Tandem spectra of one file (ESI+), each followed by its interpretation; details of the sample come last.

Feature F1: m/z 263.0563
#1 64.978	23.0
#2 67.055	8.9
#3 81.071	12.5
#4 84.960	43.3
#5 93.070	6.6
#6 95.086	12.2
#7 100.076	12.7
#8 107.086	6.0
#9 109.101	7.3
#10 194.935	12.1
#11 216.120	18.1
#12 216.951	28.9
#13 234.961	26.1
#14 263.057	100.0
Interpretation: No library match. No formula scored well. Small ions: 100.076 C5H10NO+, 93.070 C7H9+, 67.055 C5H7+. The spectrum may be mixed. It comes off at 419 s. CE 40.

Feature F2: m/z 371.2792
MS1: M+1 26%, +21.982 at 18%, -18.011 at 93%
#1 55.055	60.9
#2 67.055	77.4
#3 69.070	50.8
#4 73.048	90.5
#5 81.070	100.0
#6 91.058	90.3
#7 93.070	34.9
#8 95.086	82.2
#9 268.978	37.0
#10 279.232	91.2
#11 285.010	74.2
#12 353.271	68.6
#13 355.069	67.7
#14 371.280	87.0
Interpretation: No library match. No formula scored well. Small ions: 95.086 C7H11+, 93.070 C7H9+, 81.070 C6H9+, 69.070 C5H9+, 67.055 C5H7+. It comes off at 419 s. CE 40.

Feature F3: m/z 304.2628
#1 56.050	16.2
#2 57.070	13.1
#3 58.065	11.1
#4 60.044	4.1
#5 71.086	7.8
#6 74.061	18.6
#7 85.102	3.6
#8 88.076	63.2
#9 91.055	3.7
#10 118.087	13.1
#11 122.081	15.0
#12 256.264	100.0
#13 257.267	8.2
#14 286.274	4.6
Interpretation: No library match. No formula scored well. Small ions: 88.076 C4H10NO+, 74.061 C3H8NO+, 71.086 C5H11+, 58.065 C3H8N+, 57.070 C4H9+, 56.050 C3H6N+. The spectrum may be mixed. It comes off at 419 s. CE 40.

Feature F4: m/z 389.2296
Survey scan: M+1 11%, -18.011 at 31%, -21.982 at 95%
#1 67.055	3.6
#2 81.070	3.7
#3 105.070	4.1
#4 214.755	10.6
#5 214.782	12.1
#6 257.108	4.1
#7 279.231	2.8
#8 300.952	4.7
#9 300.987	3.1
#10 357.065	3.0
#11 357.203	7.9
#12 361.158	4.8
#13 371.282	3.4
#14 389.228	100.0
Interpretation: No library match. No formula scored well. Small ions: 105.070 C8H9+, 81.070 C6H9+, 67.055 C5H7+. It comes off at 419 s. CE 40.

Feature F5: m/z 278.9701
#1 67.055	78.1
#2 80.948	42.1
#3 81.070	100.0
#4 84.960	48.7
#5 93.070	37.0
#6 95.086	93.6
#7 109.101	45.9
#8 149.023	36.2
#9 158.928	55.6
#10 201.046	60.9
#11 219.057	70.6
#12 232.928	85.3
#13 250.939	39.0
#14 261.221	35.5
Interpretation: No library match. No formula scored well. Neutral losses: C2H4 to 250.939, C2H6O to 232.928. Small ions: 67.055 C5H7+. The spectrum may be mixed. It comes off at 419 s. CE 40.

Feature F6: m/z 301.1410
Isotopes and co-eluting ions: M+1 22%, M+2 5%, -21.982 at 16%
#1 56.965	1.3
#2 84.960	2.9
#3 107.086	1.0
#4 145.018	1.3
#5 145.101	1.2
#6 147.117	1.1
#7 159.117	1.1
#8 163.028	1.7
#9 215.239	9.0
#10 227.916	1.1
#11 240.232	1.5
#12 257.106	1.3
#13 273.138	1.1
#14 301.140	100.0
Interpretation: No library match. No formula scored well. Small ions: 159.117 C12H15+, 147.117 C11H15+, 107.086 C8H11+. It comes off at 420 s. CE 40.

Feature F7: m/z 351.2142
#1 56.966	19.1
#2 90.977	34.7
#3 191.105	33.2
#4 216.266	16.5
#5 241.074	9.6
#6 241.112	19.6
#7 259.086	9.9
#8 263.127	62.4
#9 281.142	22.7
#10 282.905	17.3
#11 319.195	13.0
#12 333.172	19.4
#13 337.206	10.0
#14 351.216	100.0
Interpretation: Ion formula probably C18H32NaO5+. This ion alone may not settle the call. The spectrum may be mixed. It comes off at 420 s. CE 40.

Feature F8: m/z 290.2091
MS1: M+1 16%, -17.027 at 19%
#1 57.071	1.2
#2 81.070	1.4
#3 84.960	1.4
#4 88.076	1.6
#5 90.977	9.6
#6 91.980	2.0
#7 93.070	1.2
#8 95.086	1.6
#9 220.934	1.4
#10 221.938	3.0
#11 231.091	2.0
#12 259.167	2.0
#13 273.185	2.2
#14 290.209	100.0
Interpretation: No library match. No formula scored well. Neutral losses: CH5N to 259.167. Small ions: 95.086 C7H11+, 93.070 C7H9+, 88.076 C4H10NO+, 81.070 C6H9+, 57.071 C4H9+. It comes off at 420 s. CE 40.

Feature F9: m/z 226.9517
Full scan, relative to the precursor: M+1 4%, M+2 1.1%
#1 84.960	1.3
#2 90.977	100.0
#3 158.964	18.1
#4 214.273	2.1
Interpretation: Reads as inorganic or metal-containing ion. Confidence 0.65. It comes off at 420 s. CE 40.

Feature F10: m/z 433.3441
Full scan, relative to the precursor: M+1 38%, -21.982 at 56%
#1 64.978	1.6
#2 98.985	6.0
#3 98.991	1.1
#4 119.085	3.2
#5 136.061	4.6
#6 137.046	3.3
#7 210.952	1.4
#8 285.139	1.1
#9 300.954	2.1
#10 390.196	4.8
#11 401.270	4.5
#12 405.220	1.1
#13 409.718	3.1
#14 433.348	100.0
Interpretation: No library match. No formula scored well. Small ions: 137.046 C5H5N4O+, 119.085 C9H11+. It comes off at 420 s. CE 40.

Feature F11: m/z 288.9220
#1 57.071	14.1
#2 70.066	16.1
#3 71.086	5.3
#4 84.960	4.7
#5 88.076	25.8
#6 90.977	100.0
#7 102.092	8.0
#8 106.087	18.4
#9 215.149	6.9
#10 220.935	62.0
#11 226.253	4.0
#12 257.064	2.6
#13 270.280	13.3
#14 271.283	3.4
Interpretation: Reads as inorganic or metal-containing ion. Confidence 0.80. The spectrum may be mixed. It comes off at 420 s. CE 40.

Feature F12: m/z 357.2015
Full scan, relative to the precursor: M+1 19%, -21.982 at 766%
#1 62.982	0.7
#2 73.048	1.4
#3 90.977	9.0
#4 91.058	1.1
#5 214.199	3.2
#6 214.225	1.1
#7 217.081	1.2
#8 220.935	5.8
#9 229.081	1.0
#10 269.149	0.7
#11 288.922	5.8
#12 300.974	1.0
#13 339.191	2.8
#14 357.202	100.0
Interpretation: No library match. No formula scored well. Neutral losses: H2O to 339.191. It comes off at 420 s. CE 40.

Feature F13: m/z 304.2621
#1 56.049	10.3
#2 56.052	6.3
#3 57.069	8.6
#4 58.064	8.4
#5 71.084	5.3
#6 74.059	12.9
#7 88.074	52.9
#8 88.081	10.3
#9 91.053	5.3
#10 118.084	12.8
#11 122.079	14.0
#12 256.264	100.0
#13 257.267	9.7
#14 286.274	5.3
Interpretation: Ion formula probably C18H35NNaO+. This ion alone may not settle the call. Confidence 0.51. The spectrum may be mixed. It comes off at 421 s. CE 40.
Assigned peaks: 256.264 = C16H34NO+ loss of C2HNa | 58.064 = C3H8N+ | 57.069 = C4H9+ | 56.049 = C3H6N+

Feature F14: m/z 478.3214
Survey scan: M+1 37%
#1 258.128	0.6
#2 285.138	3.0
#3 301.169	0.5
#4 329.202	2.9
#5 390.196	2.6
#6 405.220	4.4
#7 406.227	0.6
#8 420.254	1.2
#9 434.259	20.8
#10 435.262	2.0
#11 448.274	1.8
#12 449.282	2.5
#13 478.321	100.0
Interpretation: [M+H]+ of C33H39N3; best candidate, uncertain: CCN=C1C=CC(=C(c2ccc(N(CC)CC)cc2)c2ccc(N(CC)CC)cc2)c2ccccc21. Likely class: Benzene and substituted derivatives. Confidence 0.53. It comes off at 421 s. CE 40.
Assigned peaks: 478.321 = C33H40N3+ precursor | 449.282 = C31H35N3+• | 434.259 = C30H32N3+ loss of C3H8 | 329.202 = C23H25N2+ loss of C10H15N
Candidates, with the chance of each: CCN=C1C=CC(=C(c2ccc(N(CC)CC)cc2)c2ccc(N(CC)CC)cc2)c2ccccc21 as [M+H]+: 0.53 | cascade blue, CCNc1cc(C(=C2C=CC(=[N+](CC)CC)C=C2)c2ccc(N(CC)CC)cc2)cc2ccccc12 as [M]+: 0.08 | CCN=C1C=C(c2ccc(N(CC)CC)cc2)C(=Cc2ccc(N(CC)CC)cc2)c2ccccc21 as [M+H]+: 0.06 | something else: 0.33

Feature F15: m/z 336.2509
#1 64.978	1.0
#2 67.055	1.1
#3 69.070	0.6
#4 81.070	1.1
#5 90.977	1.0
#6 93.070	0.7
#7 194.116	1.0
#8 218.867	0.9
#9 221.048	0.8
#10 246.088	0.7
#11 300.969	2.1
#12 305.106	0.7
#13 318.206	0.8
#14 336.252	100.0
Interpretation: Ion formula probably C18H35NNaO3+. A better scan would help confirm this. The spectrum may be mixed. It comes off at 421 s. CE 40.

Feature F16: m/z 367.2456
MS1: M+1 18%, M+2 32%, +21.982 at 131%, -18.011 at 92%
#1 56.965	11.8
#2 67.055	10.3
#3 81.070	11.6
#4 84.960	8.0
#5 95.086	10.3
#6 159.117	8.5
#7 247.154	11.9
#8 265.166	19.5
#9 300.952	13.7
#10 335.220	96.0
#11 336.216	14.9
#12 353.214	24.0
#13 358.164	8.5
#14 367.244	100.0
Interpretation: Ion formula probably C19H36NaO5+. This ion alone may not settle the call. Confidence 0.57. It comes off at 421 s. CE 40.
Assigned peaks: 367.244 = C19H36NaO5+ precursor | 335.220 = C18H32NaO4+ loss of CH4O | 247.154 = C12H23O5+ loss of C7H13Na | 159.117 = C12H15+ | 95.086 = C7H11+ | 81.070 = C6H9+ | 67.055 = C5H7+

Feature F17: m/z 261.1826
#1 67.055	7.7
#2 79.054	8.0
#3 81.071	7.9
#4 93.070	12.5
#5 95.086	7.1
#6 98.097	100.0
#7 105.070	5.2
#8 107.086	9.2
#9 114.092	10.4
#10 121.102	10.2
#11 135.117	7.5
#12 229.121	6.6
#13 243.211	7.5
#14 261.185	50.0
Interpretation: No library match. No formula scored well. Small ions: 135.117 C10H15+, 121.102 C9H13+, 114.092 C6H12NO+, 107.086 C8H11+, 98.097 C6H12N+, 95.086 C7H11+, 93.070 C7H9+, 81.071 C6H9+, 79.054 C6H7+, 67.055 C5H7+. The spectrum may be mixed. It comes off at 421 s. CE 40.

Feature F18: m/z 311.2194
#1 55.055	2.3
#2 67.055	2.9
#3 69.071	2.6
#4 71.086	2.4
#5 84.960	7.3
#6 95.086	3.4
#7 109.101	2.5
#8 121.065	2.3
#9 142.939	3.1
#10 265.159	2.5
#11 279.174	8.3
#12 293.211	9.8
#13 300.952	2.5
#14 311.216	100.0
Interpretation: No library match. No formula scored well. Small ions: 109.101 C8H13+, 95.086 C7H11+, 71.086 C5H11+, 69.071 C5H9+, 67.055 C5H7+, 55.055 C4H7+. The spectrum may be mixed. It comes off at 422 s. CE 40.

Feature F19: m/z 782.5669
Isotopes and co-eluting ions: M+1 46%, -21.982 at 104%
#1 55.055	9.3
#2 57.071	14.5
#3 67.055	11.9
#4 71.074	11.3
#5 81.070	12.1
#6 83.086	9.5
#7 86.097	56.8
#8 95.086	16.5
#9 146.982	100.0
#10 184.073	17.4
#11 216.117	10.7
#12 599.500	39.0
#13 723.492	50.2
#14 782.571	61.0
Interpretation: Ion formula probably C42H82NNaO8P+. Likely class: Glycerophospholipids. Confidence 0.64. It comes off at 422 s. CE 40.
Assigned peaks: 782.571 = C42H82NNaO8P+ precursor | 146.982 = C2H5NaO4P+ | 95.086 = C7H11+ | 86.097 = C5H12N+ | 83.086 = C6H11+ | 81.070 = C6H9+ | 67.055 = C5H7+ | 57.071 = C4H9+ | 55.055 = C4H7+

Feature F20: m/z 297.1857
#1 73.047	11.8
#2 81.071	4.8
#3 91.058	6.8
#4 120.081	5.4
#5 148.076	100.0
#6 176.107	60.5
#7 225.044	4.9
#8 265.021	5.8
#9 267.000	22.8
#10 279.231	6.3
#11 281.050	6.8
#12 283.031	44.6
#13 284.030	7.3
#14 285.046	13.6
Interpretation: Reads as magnesium adduct ion (MgC14H29N2OS+). A better scan would help confirm this. Confidence 0.93. The spectrum may be mixed. It comes off at 422 s. CE 40.

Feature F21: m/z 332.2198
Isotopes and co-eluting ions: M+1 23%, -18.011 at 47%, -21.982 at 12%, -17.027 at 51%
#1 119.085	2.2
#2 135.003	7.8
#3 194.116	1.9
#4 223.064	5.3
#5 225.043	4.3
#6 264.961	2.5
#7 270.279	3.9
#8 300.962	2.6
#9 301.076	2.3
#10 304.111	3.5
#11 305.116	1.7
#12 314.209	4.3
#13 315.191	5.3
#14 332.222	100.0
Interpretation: Reads as metal adduct ion. A better scan would help confirm this. Confidence 0.80. It comes off at 422 s. CE 40.

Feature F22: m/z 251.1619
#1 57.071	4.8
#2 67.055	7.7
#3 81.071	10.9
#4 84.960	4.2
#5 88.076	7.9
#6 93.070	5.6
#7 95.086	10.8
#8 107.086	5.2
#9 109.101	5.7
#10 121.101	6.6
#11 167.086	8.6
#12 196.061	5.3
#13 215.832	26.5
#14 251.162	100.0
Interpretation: Ion formula probably C13H24NaO3+. This spectrum alone may not be enough to confirm it. Confidence 0.57. The spectrum may be mixed. It comes off at 422 s. CE 40.
Assigned peaks: 251.162 = C13H24NaO3+ precursor | 121.101 = C9H13+ loss of C4H11NaO3 | 109.101 = C8H13+ loss of C5H11NaO3 | 107.086 = C8H11+ loss of C5H13NaO3 | 95.086 = C7H11+ loss of C6H13NaO3 | 93.070 = C7H9+ loss of C6H15NaO3 | 81.071 = C6H9+ loss of C7H15NaO3 | 67.055 = C5H7+ loss of C8H17NaO3 | 57.071 = C4H9+ loss of C9H15NaO3

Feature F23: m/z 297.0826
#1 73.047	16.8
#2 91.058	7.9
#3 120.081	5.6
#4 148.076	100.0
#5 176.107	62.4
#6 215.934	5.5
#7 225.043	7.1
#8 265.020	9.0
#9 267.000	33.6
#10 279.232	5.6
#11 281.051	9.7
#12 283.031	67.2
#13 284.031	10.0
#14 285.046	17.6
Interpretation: Reads as metal adduct ion. A better scan would help confirm this. Confidence 0.78. The spectrum may be mixed. It comes off at 422 s. CE 40.

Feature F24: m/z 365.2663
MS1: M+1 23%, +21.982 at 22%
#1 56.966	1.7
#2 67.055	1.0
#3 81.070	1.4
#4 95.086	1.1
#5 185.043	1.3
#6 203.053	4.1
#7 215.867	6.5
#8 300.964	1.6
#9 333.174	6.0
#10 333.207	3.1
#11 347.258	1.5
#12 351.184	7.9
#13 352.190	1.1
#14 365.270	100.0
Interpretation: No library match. No formula scored well. Small ions: 95.086 C7H11+, 81.070 C6H9+, 67.055 C5H7+. It comes off at 423 s. CE 40.

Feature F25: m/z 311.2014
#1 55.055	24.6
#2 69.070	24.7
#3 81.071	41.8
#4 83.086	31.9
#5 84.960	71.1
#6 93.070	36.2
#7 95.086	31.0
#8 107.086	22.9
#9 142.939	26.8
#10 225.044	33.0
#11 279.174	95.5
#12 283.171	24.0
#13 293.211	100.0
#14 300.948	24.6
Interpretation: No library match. No formula scored well. Small ions: 107.086 C8H11+, 95.086 C7H11+, 93.070 C7H9+, 83.086 C6H11+, 81.071 C6H9+, 69.070 C5H9+. The spectrum may be mixed. It comes off at 423 s. CE 40.

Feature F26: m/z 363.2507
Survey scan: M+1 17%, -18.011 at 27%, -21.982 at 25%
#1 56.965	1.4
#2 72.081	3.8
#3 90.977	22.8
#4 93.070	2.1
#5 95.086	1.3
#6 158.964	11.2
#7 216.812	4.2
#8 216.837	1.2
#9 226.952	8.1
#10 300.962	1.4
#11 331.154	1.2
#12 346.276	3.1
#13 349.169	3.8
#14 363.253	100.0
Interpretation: Composition C20H36NaO4+; not identified further. This ion alone may not settle the call. It comes off at 423 s. CE 40.

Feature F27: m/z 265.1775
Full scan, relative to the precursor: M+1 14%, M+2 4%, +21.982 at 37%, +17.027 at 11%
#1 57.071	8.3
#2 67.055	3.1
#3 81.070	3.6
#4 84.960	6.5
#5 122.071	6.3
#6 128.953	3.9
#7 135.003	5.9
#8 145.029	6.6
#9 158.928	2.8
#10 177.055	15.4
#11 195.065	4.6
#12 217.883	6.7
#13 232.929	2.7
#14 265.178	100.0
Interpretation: Ion formula probably C14H26NaO3+. A better scan would help confirm this. It comes off at 423 s. CE 40.

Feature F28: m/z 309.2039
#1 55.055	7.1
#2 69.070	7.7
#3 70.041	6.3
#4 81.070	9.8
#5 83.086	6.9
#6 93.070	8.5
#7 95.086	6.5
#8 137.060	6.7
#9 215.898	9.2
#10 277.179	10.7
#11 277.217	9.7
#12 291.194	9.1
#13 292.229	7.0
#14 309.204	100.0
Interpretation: Ion formula probably C16H30NaO4+. This spectrum alone may not be enough to confirm it. Confidence 0.82. The spectrum may be mixed. It comes off at 423 s. CE 40.
Assigned peaks: 309.204 = C16H30NaO4+ precursor | 291.194 = C16H28NaO3+ loss of H2O | 277.179 = C15H26NaO3+ loss of CH4O | 137.060 = C8H9O2+ loss of C8H21NaO2 | 95.086 = C7H11+ | 93.070 = C7H9+ | 83.086 = C6H11+ | 81.070 = C6H9+ | 69.070 = C5H9+ | 55.055 = C4H7+

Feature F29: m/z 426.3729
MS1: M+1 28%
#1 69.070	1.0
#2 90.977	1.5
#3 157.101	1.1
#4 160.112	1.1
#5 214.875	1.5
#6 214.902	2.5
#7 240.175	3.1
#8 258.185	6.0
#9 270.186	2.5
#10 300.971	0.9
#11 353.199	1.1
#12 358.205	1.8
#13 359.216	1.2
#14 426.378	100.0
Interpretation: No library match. Ranked ion formulas (unconfirmed): C29H48NO+ (score 0.94, explains 49%). The first would be C29H47NO as [M+H]+. If C29H48NO+: fragments: 270.186 C18H24NO+, 258.185 C17H24NO+, 240.175 C17H22N+, 160.112 C11H14N+, 157.101 C12H13+, 69.070 C5H9+. It comes off at 423 s. CE 40.

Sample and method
Organism or sample type: Triticum aestivum
Mass spectrometer: Thermo Q Exactive HF-X Orbitrap
Sample: material: grain; strain: Zhoumai 22; extract: 80% methanol; method: positive polarity, C18; chromatography: Reversed phase; Thermo Hypersil GOLD C18 (100 x 2.1mm, 1.9um); sample source: wheat grains
Title: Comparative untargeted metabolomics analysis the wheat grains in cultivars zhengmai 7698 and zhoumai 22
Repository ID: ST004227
